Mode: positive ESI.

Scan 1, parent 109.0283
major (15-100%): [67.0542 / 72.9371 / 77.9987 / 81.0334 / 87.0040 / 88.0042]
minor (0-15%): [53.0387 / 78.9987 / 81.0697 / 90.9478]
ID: Composition C6H5O2+; not identified further. May be an in-source fragment. Much of the strong signal is not assigned to this ion. Observed at 6.0 min.

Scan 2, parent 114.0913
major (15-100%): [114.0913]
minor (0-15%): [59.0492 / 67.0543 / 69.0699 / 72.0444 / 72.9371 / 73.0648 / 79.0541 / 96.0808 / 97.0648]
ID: Composition C6H12NO+; not identified further. Confidence 1.00. Observed at 6.0 min.
Fragment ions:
114.0913 C6H12NO+ (precursor)
97.0648 C6H9O+ loss of NH3
96.0808 C6H10N+ loss of H2O
79.0541 C6H7+ loss of H2O + NH3
73.0648 C4H9O+ loss of C2H3N
72.0444 C3H6NO+ loss of C3H6
69.0699 C5H9+ loss of CH3NO
67.0543 C5H7+ loss of CH5NO
59.0492 C3H7O+ loss of C3H5N

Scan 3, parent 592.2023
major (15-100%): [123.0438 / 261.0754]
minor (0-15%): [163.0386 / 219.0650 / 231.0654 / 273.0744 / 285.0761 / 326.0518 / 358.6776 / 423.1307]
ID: Best ion formula, uncertain: C28H34NO13+. Confidence 0.76. Observed at 6.2 min.
Fragment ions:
285.0761 C16H13O5+
261.0754 C14H13O5+
231.0654 C13H11O4+
163.0386 C9H7O3+
123.0438 C7H7O2+

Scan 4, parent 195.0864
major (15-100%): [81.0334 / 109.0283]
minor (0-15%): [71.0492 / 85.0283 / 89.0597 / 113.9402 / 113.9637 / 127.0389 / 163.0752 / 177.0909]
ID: Tentatively Quebrachitol, COC1C(O)C(O)C(O)C(O)C1O or a related isomer (C7H14O6, [M+H]+). Confidence 0.50. Observed at 6.2 min.
Structure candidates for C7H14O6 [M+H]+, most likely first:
Quebrachitol, COC1C(O)C(O)C(O)C(O)C1O (21%)
other (79%)
Fragment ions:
127.0389 C6H7O3+ loss of CH8O3
109.0283 C6H5O2+ loss of CH10O4
89.0597 C4H9O2+ loss of C3H6O4
85.0283 C4H5O2+ loss of C3H10O4
81.0334 C5H5O+ loss of C2H10O5
71.0492 C4H7O+ loss of C3H8O5

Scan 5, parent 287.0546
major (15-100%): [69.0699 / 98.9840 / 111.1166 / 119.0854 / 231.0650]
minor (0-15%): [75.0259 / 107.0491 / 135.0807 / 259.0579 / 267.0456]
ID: Best ion formula, uncertain: C15H11O6+. Observed at 6.3 min.

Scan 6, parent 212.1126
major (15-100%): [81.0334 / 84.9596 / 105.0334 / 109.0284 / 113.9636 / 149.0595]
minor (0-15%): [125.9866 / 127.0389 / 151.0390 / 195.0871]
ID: [M+NH4]+ of C7H14O6; probably Quebrachitol, COC1C(O)C(O)C(O)C(O)C1O or a near isomer. Confidence 0.73. Observed at 6.3 min.
Structure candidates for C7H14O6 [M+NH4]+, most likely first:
Quebrachitol, COC1C(O)C(O)C(O)C(O)C1O (36%)
5-(hydroperoxymethyl)cyclohexane-1,2,3,5-tetrol, OOCC1(O)CC(O)C(O)C(O)C1 (6%)
other (58%)
Fragment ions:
127.0389 C6H7O3+ loss of CH11NO3
109.0284 C6H5O2+ loss of CH13NO4
105.0334 C7H5O+ loss of H13NO5
81.0334 C5H5O+ loss of C2H13NO5

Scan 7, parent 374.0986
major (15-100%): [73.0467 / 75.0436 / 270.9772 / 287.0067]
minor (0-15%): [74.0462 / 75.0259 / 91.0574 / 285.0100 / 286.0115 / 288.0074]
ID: Likely metal adduct ion. Confidence 0.53. Observed at 6.3 min.

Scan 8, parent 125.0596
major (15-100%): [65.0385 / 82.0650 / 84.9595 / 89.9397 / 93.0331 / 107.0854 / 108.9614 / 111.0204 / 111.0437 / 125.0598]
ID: Composition C7H9O2+; not identified further. May be an in-source fragment. Observed at 6.4 min.

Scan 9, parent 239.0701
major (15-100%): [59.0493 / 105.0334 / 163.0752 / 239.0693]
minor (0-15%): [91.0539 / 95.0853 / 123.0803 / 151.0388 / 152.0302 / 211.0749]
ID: Composition C15H11O3+; not identified further. Observed at 6.4 min.

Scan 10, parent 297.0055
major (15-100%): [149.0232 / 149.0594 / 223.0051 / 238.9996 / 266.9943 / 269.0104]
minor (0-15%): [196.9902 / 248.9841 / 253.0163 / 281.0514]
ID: Probably not a sample metabolite as such: calcium adduct ion, CaC8H14O7Cl+. Confidence 0.53. Observed at 6.4 min.

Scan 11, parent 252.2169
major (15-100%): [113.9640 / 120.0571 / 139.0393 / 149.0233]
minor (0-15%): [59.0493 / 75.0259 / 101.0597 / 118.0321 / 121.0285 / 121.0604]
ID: No annotation. Observed at 6.4 min.

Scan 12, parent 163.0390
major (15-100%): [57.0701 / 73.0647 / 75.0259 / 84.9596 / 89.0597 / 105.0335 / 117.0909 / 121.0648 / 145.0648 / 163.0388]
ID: Composition C9H7O3+; not identified further. This scan alone may not settle the call. Much of the strong signal is not assigned to this ion. Observed at 6.5 min.

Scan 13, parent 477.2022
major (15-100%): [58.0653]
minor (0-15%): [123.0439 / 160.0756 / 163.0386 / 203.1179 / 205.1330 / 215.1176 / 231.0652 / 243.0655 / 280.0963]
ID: Likely formula C27H28N2O6 ([M+H]+, ion C27H29N2O6+). Confidence 0.85. Observed at 6.5 min.
Fragment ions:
280.0963 C17H14NO3+ loss of C10H15NO3
243.0655 C14H11O4+
231.0652 C13H11O4+
215.1176 C13H15N2O+
205.1330 C12H17N2O+
203.1179 C12H15N2O+
163.0386 C9H7O3+
160.0756 C10H10NO+
123.0439 C7H7O2+
58.0653 C3H8N+

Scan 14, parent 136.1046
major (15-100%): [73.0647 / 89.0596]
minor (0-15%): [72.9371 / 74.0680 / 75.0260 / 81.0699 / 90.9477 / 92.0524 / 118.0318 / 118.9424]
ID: [M+H]+ of C6H14O3, probably 2-(2-Ethoxyethoxy)ethanol, CCOCCOCCO. Class: Organooxygen compounds. What was isolated is the M+1 isotope of that ion. Confidence 0.73. Observed at 6.5 min.

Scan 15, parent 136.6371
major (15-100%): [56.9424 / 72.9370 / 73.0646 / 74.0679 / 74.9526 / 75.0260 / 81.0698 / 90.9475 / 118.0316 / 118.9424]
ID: No confident match or formula. Observed at 6.6 min.

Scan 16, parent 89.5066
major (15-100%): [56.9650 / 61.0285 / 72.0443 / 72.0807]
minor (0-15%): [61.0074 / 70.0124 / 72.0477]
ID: No annotation. Observed at 6.8 min.

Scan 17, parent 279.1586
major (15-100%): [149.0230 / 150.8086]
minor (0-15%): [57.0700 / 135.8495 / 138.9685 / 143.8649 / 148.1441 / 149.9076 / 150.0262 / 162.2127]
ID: Likely formula C16H22O4 ([M+H]+, ion C16H23O4+). Confidence 0.86. Observed at 6.8 min.
Structure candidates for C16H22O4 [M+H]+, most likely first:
Dibutyl phthalate, CCCCOC(=O)c1ccccc1C(=O)OCCCC (44%)
Diisobutyl phthalate, CC(C)COC(=O)c1ccccc1C(=O)OCC(C)C (9%)
Octyl hydrogen phthalate, CCCCCCCCOC(=O)c1ccccc1C(=O)O (4%)
other (43%)
Fragment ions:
149.0230 C8H5O3+ loss of C8H18O
57.0700 C4H9+

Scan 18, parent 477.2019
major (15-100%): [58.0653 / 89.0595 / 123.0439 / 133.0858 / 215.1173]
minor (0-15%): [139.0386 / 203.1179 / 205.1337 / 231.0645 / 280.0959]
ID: Likely formula C27H28N2O6 ([M+H]+, ion C27H29N2O6+). Confidence 0.84. Observed at 6.9 min.
Fragment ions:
280.0959 C17H14NO3+ loss of C10H15NO3
231.0645 C13H11O4+
215.1173 C13H15N2O+
205.1337 C12H17N2O+
203.1179 C12H15N2O+
139.0386 C7H7O3+
123.0439 C7H7O2+
58.0653 C3H8N+

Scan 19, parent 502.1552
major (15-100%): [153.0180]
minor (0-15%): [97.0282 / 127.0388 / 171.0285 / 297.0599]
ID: Tentatively COc1cc(OC2OC(COC(=O)c3cc(O)c(O)c(O)c3)C(O)C(O)C2O)cc(OC)c1O or a related isomer (C21H24O13, [M+NH4]+). Class: Organooxygen compounds. Confidence 0.53. Observed at 6.9 min.
Structure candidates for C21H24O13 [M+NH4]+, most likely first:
COc1cc(OC2OC(COC(=O)c3cc(O)c(O)c(O)c3)C(O)C(O)C2O)cc(O)c1OC (8%)
COc1cc(OC2OC(COC(=O)c3cc(O)c(O)c(O)c3)C(O)C(O)C2O)cc(OC)c1O (3%)
other (89%)
Fragment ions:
297.0599 C13H13O8+
171.0285 C7H7O5+
153.0180 C7H5O4+
127.0388 C6H7O3+
97.0282 C5H5O2+

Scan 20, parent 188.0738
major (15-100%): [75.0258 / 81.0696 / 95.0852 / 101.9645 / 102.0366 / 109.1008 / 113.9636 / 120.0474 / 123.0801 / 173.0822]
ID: By mass alone: 123.0801 C8H11O+, 109.1008 C8H13+, 95.0852 C7H11+, 81.0696 C6H9+. Observed at 7.0 min.

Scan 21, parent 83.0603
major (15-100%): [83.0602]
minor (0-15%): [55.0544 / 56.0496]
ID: Likely formula C4H6N2 ([M+H]+, ion C4H7N2+). Observed at 7.0 min.

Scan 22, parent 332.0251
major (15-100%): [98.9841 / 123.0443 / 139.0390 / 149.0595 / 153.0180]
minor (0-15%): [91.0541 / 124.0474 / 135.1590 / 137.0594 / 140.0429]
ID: By mass alone: 123.0443 C7H7O2+, 91.0541 C7H7+. Candidate ion formulas, none certain: C8H12N3NaO8P+, score 0.47. Observed at 7.0 min.

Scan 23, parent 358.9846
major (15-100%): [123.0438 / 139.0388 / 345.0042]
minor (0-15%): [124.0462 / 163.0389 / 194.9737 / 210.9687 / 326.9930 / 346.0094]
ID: By mass alone: 139.0388 C7H7O3+, 123.0438 C7H7O2+. Candidate ion formulas, none certain: C10H8N4O7PS+, score 0.13. Observed at 7.0 min.

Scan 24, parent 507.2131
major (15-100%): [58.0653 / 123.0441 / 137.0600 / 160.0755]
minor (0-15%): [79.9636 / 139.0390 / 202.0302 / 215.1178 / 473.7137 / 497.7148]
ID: By mass alone: 139.0390 C7H7O3+, 137.0600 C8H9O2+, 123.0441 C7H7O2+, 58.0653 C3H8N+. Candidate ion formulas, none certain: C23H36N2NaO7S+, score 0.09. Observed at 7.0 min.

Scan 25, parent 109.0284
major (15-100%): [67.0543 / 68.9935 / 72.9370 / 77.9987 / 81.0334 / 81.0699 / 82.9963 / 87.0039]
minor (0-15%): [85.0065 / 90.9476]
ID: Composition C6H5O2+; not identified further. Much of the strong signal is not assigned to this ion. Observed at 7.1 min.

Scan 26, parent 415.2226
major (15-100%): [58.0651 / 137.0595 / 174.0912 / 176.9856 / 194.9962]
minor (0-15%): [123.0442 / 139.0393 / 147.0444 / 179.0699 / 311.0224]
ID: Best ion formula, uncertain: C23H31N2O5+. Confidence 0.68. Observed at 7.1 min.
Structure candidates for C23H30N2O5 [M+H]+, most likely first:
Methyle reserpate, COC(=O)C1C2CC3c4[nH]c5cc(OC)ccc5c4CCN3CC2CC(O)C1OC (14%)
other (86%)
Fragment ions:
179.0699 C10H11O3+
174.0912 C11H12NO+
147.0444 C9H7O2+
139.0393 C7H7O3+
137.0595 C8H9O2+
123.0442 C7H7O2+
58.0651 C3H8N+

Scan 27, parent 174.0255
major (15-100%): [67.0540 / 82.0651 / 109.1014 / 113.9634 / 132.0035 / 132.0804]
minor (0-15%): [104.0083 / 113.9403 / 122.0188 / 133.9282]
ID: Unknown. Observed at 7.1 min.

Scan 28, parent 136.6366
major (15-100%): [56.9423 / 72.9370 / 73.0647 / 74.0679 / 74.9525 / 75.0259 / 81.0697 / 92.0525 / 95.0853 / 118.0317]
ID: No confident match or formula. Observed at 7.2 min.

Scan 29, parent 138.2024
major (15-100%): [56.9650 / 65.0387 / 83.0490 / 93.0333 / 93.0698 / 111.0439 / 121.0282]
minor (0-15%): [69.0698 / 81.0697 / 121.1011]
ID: Not annotated. Observed at 7.3 min.

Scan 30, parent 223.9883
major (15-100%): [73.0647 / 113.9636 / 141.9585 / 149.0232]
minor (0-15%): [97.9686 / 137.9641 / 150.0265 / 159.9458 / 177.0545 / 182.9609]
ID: Likely inorganic or metal-containing ion. Confidence 0.80. Observed at 7.3 min.

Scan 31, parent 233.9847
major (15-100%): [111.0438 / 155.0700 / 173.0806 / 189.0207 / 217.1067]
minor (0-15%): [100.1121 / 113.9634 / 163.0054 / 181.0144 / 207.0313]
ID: No annotation. Observed at 7.3 min.

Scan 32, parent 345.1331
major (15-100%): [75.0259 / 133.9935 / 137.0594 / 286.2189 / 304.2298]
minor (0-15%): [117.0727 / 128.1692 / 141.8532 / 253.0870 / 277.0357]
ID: Best ion formula, uncertain: C19H21O6+. This scan alone may not settle the call. Much of the strong signal is not assigned to this ion. Observed at 7.4 min.

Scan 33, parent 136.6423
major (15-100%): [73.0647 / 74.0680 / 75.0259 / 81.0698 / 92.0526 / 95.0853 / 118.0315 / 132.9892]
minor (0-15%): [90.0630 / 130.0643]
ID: Not annotated. Observed at 7.4 min.

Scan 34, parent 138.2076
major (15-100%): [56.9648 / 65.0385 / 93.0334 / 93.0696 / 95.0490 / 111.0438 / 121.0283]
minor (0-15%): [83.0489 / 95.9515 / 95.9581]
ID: No confident match or formula. Observed at 7.4 min.

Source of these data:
Listed for the study as a whole: Aspergillaceae sp., Meruliaceae sp.
Acquired on: Q Exactive Plus
Preparation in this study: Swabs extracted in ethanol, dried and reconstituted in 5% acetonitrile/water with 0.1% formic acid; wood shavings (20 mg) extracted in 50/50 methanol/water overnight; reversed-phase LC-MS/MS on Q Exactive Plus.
Extract: 50/50 methanol/water
Material: unwetted wood shavings
Dataset: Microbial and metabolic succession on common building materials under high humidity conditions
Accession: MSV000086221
